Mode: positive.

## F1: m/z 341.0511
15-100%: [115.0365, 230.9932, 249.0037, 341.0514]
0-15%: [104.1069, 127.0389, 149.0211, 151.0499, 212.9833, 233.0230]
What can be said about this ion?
Tentatively O=S(=O)(O)CC1OC(OCC(O)CO)C(O)C(O)C1O or a related isomer (C9H18O10S, [M+Na]+). RT 0.3 min.
Chance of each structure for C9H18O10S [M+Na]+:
O=S(=O)(O)CC1OC(OCC(O)CO)C(O)C(O)C1O (68%)
O=S(=O)(O)CC1OC(OC(CO)CO)C(O)C(O)C1O (13%)
other (19%)

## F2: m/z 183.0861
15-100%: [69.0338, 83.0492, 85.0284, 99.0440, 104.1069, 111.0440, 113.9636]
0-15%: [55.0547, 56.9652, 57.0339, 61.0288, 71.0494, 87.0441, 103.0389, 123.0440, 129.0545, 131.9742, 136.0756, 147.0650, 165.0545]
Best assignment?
Fragments: 111.0440 C6H7O2+, 99.0440 C5H7O2+, 85.0284 C4H5O2+, 83.0492 C5H7O+, 69.0338 C4H5O+, 61.0288 C2H5O2+. Likely Mannitol, OCC(O)C(O)C(O)C(O)CO or a close isomer (C6H14O6, [M+H]+). Likely class: Organooxygen compounds. RT 0.3 min.
Chance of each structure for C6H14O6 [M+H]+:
Mannitol, OCC(O)C(O)C(O)C(O)CO (87%)
other (13%)

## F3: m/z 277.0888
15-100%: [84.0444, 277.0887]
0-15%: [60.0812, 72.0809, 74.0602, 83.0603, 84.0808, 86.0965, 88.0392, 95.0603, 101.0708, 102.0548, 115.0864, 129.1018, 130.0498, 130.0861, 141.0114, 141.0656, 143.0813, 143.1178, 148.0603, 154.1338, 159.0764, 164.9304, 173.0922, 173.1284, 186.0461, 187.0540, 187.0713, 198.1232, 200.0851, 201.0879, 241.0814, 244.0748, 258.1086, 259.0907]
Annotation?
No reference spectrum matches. No formula scored well. Fragments with one fitting formula: 130.0498 C5H8NO3+, 102.0548 C4H8NO2+, 84.0444 C4H6NO+. RT 0.3 min.

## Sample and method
Source given for the study: environmental samples
Mass spectrometer: Q Exactive
Preparation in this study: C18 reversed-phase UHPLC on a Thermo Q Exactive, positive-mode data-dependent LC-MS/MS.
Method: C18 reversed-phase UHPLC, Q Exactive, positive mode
Project: EMP 500 Metabolomics
Keywords: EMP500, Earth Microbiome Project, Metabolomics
